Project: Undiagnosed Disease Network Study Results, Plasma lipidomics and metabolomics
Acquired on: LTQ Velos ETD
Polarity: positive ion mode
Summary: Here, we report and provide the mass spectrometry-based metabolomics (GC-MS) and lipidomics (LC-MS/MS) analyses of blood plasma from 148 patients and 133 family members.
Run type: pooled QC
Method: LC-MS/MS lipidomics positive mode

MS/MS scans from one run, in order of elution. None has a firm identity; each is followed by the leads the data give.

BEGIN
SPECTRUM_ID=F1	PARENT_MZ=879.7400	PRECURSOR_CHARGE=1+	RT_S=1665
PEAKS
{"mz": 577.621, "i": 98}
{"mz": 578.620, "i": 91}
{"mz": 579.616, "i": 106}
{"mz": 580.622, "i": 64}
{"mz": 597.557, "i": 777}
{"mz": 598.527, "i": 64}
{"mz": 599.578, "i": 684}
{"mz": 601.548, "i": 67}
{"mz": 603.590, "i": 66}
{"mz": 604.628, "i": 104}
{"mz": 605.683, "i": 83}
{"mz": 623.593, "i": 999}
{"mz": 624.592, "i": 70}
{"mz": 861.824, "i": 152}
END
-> Composition C55H100NaO6+; not identified further. This scan alone may not settle the call. Estimated probability 0.97.
Peaks: 597.557 = C39H74NaO2+; 599.578 = C41H75O2+

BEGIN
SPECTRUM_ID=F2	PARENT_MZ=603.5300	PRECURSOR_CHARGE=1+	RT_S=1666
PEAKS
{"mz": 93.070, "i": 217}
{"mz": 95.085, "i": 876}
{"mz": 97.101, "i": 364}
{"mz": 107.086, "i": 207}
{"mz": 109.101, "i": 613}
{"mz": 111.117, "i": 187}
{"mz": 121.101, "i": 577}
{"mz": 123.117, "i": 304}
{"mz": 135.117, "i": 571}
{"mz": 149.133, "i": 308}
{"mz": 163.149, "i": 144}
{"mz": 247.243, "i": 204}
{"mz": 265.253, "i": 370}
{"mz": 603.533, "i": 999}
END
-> Candidate ion formulas, none certain: C34H71N2O6+, score 0.68. If C34H71N2O6+: assigned ions: 265.253 C18H33O+, 247.243 C18H31+, 163.149 C12H19+, 149.133 C11H17+, 135.117 C10H15+, 123.117 C9H15+, 121.101 C9H13+, 111.117 C8H15+, 109.101 C8H13+, 107.086 C8H11+, 97.101 C7H13+, 95.085 C7H11+, 93.070 C7H9+.

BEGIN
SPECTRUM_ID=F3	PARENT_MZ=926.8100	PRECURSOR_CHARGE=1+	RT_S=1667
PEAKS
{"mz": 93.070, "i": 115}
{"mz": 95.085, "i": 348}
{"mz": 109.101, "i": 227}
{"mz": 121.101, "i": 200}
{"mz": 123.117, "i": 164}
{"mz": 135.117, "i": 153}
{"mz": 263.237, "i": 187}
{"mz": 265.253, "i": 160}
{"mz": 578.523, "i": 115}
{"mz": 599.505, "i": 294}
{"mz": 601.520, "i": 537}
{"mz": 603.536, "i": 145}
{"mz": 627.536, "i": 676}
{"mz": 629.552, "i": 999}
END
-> Best ion formula, uncertain: C59H106NO6+.

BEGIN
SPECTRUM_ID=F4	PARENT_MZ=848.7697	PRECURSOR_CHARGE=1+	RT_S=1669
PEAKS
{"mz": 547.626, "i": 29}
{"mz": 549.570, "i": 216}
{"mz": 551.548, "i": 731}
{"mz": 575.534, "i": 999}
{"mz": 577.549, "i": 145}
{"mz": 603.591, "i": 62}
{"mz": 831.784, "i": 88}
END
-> Composition C53H102NO6+; not identified further. This scan alone may not settle the call. Some main peaks are unassigned, so the spectrum may be mixed.

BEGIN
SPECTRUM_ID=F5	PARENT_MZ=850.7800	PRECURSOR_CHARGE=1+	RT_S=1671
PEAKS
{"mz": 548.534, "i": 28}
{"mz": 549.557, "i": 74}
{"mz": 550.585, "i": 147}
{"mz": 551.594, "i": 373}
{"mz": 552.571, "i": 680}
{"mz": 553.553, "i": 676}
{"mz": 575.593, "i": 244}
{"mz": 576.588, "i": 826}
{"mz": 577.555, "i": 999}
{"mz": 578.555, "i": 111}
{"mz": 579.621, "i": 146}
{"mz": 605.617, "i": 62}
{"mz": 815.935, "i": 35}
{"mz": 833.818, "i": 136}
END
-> Best ion formula, uncertain: C53H102NO6+. The selected precursor is its M+2 isotope peak.

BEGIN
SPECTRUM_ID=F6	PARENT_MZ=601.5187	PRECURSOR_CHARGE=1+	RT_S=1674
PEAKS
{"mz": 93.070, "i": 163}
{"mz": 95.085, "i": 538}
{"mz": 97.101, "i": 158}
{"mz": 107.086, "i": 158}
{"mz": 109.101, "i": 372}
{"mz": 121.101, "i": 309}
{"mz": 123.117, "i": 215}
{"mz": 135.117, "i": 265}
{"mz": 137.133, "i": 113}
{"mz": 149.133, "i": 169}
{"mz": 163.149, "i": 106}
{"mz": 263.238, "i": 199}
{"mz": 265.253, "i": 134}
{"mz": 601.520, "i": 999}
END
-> Best ion formula, uncertain: C39H69O4+. Estimated probability 0.85.
Peaks: 93.070 = C7H9+; 95.085 = C7H11+; 97.101 = C7H13+; 107.086 = C8H11+; 109.101 = C8H13+; 121.101 = C9H13+; 123.117 = C9H15+; 135.117 = C10H15+; 137.133 = C10H17+; 149.133 = C11H17+; 163.149 = C12H19+; 263.238 = C18H31O+; 265.253 = C18H33O+; 601.520 = precursor

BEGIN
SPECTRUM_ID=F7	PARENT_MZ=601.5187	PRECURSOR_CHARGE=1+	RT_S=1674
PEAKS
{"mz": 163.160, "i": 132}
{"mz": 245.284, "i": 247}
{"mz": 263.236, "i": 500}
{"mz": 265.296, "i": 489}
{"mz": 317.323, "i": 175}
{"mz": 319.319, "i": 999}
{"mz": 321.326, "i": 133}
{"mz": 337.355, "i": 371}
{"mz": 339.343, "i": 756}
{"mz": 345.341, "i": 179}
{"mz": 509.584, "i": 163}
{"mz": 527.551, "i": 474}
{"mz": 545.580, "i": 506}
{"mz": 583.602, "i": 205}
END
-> Best ion formula, uncertain: C39H69O4+.

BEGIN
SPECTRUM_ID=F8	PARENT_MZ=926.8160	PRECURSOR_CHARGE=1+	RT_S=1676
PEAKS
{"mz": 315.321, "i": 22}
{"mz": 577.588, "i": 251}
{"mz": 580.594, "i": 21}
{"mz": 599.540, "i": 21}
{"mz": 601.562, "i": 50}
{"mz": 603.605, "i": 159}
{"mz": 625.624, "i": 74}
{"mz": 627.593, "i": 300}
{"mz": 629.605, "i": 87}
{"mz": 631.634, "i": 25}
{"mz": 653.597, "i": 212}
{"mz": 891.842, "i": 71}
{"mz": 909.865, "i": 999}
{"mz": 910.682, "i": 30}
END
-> Composition C59H108NO6+; not identified further. This scan alone may not settle the call. Some main peaks are unassigned, so the spectrum may be mixed.

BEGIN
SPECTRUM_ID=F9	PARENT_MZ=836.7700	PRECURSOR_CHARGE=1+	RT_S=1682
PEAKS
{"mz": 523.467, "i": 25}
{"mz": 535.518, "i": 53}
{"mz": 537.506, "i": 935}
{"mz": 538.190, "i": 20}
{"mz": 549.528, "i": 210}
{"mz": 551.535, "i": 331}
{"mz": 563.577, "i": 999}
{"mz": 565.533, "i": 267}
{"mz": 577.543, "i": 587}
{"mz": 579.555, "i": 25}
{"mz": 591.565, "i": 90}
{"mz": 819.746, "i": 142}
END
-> Best ion formula, uncertain: C52H102NO6+. This scan alone may not settle the call.

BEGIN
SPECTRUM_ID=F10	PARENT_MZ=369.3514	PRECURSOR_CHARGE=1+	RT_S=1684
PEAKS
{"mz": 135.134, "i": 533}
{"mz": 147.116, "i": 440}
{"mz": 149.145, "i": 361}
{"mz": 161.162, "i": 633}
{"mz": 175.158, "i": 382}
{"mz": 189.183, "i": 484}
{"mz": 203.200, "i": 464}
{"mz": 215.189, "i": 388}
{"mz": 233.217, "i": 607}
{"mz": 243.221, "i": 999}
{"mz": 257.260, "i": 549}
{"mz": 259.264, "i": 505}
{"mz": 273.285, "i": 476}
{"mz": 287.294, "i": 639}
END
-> Best ion formula, uncertain: C27H45+. This scan alone may not settle the call. Some main peaks are unassigned, so the spectrum may be mixed.

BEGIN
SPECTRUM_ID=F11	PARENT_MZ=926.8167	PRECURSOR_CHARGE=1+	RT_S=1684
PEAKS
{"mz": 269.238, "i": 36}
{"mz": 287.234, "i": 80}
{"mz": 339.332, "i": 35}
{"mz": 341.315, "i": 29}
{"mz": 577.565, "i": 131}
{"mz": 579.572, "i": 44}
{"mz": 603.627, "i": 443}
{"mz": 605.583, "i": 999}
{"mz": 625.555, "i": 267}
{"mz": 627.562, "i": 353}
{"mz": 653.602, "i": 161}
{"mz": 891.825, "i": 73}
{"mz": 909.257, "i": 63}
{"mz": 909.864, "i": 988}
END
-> Best ion formula, uncertain: C59H108NO6+.

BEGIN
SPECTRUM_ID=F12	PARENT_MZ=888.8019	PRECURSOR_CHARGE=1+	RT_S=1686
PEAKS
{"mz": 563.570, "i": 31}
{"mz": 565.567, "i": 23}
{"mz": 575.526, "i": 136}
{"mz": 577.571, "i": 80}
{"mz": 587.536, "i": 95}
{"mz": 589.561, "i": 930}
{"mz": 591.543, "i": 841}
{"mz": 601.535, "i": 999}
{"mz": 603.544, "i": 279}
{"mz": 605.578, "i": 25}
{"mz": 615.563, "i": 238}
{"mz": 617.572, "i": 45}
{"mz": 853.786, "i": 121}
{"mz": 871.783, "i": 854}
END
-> Best ion formula, uncertain: C56H106NO6+.

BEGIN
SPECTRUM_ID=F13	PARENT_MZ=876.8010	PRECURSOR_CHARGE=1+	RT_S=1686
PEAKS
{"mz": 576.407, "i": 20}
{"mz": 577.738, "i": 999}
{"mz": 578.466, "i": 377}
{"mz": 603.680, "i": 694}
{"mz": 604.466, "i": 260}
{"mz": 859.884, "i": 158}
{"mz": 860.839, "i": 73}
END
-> Composition C55H106NO6+; not identified further. This scan alone may not settle the call.

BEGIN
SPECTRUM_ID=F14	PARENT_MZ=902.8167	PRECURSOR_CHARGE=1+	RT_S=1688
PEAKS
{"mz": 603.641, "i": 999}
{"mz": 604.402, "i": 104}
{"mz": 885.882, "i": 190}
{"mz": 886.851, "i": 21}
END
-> Composition C57H108NO6+; not identified further. This scan alone may not settle the call.

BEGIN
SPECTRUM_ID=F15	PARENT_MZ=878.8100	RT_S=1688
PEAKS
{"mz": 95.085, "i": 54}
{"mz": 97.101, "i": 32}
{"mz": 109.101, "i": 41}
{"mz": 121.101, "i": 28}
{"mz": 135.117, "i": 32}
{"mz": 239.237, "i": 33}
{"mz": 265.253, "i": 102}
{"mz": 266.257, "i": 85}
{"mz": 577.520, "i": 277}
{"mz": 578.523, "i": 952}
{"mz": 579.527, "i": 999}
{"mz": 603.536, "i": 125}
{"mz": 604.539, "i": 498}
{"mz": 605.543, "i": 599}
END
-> Best ion formula, uncertain: C55H106NO6+. The selected precursor is its M+2 isotope peak.
